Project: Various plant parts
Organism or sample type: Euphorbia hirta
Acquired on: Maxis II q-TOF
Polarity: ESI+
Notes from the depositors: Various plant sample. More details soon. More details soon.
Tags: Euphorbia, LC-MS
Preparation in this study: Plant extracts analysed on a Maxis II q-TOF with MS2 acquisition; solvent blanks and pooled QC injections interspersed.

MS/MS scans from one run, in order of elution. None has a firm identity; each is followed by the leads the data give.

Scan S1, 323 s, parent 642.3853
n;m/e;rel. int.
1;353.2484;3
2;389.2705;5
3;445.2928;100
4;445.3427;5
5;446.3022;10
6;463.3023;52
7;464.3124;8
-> Ion C33H56NO11+, likely [M+NH4]+ of C33H52O11; structure open. Likely class: Steroids and steroid derivatives.
Annotated peaks: 445.2928 C27H41O5+; 446.3022 C27H42O5+•

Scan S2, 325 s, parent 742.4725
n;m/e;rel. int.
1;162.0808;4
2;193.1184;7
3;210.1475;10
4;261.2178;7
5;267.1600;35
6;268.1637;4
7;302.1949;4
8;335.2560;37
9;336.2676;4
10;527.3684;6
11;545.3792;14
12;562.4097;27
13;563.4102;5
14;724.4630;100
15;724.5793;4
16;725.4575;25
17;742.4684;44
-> Losses from the precursor: H2O to 724.4630, C6H12O6 to 562.4097.

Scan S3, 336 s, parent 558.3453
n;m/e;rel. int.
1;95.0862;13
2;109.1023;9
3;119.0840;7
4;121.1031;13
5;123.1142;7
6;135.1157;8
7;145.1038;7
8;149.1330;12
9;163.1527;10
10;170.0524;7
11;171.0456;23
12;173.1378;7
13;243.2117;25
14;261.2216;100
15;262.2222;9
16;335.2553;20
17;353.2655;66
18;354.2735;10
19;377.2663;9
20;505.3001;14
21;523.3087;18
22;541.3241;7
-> Losses from the precursor: H2O + NH3 to 523.3087.

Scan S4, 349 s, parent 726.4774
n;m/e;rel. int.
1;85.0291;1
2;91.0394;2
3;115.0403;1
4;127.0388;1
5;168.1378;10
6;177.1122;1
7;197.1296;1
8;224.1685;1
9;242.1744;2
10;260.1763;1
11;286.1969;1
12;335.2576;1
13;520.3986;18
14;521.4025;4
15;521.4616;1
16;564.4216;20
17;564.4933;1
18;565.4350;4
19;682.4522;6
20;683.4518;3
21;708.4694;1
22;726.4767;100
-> By mass alone: 168.1378 C10H18NO+, 91.0394 C3H7O3+.

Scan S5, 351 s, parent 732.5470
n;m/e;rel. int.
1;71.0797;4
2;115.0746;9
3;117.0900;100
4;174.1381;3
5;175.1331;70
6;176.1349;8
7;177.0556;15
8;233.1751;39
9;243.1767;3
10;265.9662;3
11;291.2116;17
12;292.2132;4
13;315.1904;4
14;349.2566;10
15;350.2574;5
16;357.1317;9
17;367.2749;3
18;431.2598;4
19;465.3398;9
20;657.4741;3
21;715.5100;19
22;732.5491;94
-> [M+NH4]+ of C36H74O13; best candidate, uncertain: PPG (12), CC(O)COC(C)COC(C)COC(C)COC(C)COC(C)COC(C)COC(C)COC(C)COC(C)COC(C)COC(C)CO. Likely class: Organooxygen compounds.
Structure candidates for C36H74O13 [M+NH4]+, most likely first: PPG (12), CC(O)COC(C)COC(C)COC(C)COC(C)COC(C)COC(C)COC(C)COC(C)COC(C)COC(C)COC(C)CO, p=0.63; something else, p=0.37
Annotated peaks: 115.0746 C6H11O2+; 117.0900 C6H13O2+; 175.1331 C9H19O3+; 233.1751 C12H25O4+; 349.2566 C18H37O6+; 732.5491 C36H78NO13+ precursor

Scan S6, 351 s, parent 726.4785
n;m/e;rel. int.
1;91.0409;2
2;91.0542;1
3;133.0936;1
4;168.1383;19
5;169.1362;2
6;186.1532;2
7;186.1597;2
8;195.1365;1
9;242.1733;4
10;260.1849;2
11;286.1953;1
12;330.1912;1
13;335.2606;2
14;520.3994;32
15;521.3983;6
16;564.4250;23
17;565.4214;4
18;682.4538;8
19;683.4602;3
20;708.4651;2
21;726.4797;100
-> Losses from the precursor: C6H10O5 to 564.4250. By mass alone: 168.1383 C10H18NO+.

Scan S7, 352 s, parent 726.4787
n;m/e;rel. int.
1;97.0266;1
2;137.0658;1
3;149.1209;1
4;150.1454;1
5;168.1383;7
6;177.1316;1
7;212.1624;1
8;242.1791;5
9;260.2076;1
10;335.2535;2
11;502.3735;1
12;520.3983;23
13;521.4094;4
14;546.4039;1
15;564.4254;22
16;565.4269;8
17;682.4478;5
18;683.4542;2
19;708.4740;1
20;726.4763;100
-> Losses from the precursor: C6H10O5 to 564.4254. By mass alone: 168.1383 C10H18NO+.

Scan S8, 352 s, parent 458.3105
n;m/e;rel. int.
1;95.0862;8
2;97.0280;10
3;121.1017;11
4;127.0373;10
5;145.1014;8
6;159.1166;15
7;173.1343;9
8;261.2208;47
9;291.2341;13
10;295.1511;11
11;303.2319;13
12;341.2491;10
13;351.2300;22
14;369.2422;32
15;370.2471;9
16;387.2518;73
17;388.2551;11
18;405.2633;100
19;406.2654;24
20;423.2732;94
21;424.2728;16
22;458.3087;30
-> Ion C24H44NO7+, likely [M+NH4]+ of C24H40O7; structure open.
Annotated peaks: 95.0862 C7H11+; 97.0280 C5H5O2+; 145.1014 C11H13+; 159.1166 C12H15+; 261.2208 C18H29O+; 369.2422 C24H33O3+ (H11NO4 lost); 387.2518 C24H35O4+ (H9NO3 lost); 405.2633 C24H37O5+ (2 H2O + NH3 lost); 423.2732 C24H39O6+ (H2O + NH3 lost); 458.3087 C24H44NO7+ precursor
